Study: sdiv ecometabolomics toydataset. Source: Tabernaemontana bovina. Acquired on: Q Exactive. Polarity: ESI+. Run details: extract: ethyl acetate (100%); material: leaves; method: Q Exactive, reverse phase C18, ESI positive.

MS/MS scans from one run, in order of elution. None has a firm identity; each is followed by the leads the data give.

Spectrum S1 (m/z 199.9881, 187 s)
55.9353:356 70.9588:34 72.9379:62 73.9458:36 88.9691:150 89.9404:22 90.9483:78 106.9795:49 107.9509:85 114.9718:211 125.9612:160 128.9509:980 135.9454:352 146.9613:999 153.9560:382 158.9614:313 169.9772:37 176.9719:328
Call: Reads as inorganic or metal-containing ion.

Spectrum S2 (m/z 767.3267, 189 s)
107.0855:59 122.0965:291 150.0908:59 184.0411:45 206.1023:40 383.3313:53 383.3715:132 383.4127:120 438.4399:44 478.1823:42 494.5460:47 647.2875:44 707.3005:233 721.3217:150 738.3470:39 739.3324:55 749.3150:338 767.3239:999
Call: Neutral losses: H2O to 749.3150, CO to 739.3324, CH2O2 to 721.3217. By mass alone: 122.0965 C8H12N+, 107.0855 C8H11+.

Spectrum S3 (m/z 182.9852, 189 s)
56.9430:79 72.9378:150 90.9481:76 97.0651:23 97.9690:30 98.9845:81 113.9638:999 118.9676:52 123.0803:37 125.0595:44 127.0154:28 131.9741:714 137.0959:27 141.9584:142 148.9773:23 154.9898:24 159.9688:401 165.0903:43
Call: Reads as inorganic or metal-containing ion.

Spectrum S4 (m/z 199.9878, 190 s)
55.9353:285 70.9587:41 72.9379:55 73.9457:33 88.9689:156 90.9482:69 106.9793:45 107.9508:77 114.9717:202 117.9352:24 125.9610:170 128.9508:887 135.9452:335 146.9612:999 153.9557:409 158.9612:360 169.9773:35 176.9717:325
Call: Reads as inorganic or metal-containing ion.

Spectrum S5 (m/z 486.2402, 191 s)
69.0342:124[C4H5O+] 95.0500:47[C6H7O+] 95.0860:65[C7H11+] 99.0445:155[C5H7O2+] 107.0861:128[C8H11+] 123.0810:110[C8H11O+] 125.0963:140[C8H13O+] 130.0656:55[C9H8N+] 144.0809:282[C10H10N+] 149.0961:115[C10H13O+] 158.0966:613[C11H12N+] 167.1068:51[C10H15O2+] 183.1021:120[C10H15O3+] 281.1290:62[C17H17N2O2+] 433.2577:244 451.2695:132 468.2285:267[C29H30N3O3+ (H2O lost)] 486.2383:999[C29H32N3O4+ precursor]
Call: Ion formula probably C29H32N3O4+.

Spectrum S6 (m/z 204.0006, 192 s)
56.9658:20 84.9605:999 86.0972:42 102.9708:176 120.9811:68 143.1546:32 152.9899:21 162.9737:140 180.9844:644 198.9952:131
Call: Reads as inorganic or metal-containing ion.

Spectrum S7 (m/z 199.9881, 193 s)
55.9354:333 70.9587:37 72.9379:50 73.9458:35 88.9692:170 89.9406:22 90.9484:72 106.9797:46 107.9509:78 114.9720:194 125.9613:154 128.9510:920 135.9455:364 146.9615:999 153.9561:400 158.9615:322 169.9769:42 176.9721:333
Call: Reads as inorganic or metal-containing ion.

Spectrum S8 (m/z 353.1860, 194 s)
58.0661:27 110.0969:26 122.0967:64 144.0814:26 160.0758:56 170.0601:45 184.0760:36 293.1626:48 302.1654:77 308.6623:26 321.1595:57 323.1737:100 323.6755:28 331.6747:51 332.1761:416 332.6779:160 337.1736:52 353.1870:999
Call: Ion C21H25N2O3+, likely [M+H]+ of C21H24N2O3; structure open.

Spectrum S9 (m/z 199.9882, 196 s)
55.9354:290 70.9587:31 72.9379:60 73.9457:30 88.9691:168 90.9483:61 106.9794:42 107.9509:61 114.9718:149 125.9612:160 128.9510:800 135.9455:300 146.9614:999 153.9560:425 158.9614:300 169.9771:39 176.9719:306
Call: Reads as inorganic or metal-containing ion.

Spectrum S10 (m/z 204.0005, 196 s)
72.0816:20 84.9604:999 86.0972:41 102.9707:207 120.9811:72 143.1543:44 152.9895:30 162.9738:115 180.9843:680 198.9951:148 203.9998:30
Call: Reads as inorganic or metal-containing ion.

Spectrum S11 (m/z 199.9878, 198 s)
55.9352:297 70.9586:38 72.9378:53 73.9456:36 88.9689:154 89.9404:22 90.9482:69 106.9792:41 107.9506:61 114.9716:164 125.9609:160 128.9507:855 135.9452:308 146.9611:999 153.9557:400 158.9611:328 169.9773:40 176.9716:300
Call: Reads as inorganic or metal-containing ion.

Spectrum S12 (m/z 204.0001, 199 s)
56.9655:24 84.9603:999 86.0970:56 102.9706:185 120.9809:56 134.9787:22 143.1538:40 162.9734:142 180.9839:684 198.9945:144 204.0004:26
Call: Reads as inorganic or metal-containing ion.

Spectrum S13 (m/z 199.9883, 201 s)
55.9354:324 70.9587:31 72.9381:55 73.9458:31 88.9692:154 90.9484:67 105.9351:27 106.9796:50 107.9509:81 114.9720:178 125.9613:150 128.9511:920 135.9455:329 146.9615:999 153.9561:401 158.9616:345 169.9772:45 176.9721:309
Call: Reads as inorganic or metal-containing ion.

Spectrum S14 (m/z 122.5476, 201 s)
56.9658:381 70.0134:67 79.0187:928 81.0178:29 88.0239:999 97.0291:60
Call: Unknown.

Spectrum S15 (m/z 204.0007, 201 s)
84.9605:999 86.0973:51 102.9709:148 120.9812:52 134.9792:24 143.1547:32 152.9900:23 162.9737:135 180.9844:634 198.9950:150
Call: Reads as inorganic or metal-containing ion.

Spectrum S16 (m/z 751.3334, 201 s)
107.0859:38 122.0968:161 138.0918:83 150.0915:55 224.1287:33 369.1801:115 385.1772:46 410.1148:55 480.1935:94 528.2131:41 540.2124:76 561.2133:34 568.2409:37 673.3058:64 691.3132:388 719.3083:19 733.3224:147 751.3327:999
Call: Tentative formulas, best first: C29H55N2O20+ (100% of fragment height). Neutral losses: H2O to 733.3224, C2H4O2 to 691.3132. By mass alone: 122.0968 C8H12N+, 107.0859 C8H11+.

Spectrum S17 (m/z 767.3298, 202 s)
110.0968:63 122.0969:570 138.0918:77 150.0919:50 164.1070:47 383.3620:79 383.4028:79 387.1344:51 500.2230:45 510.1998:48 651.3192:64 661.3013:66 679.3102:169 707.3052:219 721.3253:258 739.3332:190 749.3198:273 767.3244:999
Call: Neutral losses: H2O to 749.3198, CH2O2 to 721.3253. By mass alone: 150.0919 C9H12NO+, 122.0969 C8H12N+, 110.0968 C7H12N+.

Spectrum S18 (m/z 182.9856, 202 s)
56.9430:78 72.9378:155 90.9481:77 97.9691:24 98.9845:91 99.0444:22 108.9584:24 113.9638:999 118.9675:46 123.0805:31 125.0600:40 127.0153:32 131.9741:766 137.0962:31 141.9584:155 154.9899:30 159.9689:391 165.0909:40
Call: Reads as inorganic or metal-containing ion.

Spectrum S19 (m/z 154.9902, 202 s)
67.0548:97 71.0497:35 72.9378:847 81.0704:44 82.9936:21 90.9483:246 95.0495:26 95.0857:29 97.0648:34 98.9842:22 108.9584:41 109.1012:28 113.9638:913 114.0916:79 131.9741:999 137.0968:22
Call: Reads as inorganic or metal-containing ion.

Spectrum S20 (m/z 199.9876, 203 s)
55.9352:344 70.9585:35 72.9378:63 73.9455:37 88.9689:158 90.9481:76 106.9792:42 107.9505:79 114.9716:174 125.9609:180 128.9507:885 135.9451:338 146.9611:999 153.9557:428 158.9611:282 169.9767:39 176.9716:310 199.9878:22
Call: Reads as inorganic or metal-containing ion.

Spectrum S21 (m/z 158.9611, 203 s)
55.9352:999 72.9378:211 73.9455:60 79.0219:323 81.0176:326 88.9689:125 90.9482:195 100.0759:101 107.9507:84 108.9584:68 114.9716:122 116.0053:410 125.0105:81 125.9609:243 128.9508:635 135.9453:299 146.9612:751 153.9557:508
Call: Reads as inorganic or metal-containing ion.

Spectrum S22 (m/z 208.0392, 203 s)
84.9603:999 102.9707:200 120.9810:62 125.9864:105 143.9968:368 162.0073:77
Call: Reads as calcium adduct ion (CaC7H10N3O2+).

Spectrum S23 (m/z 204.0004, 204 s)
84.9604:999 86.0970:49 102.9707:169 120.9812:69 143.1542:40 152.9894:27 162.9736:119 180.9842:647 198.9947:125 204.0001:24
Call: Reads as inorganic or metal-containing ion.

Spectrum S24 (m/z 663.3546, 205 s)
319.1451:20 337.1541:663[C20H21N2O3+] 369.1806:999[C21H25N2O4+] 663.3492:120[C40H47N4O5+ precursor]
Call: Ion formula probably C40H47N4O5+.

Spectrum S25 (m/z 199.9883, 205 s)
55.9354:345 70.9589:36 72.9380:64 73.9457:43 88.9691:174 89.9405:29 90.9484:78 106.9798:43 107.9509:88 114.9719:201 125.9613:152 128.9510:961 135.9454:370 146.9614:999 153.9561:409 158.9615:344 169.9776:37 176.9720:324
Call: Reads as inorganic or metal-containing ion.
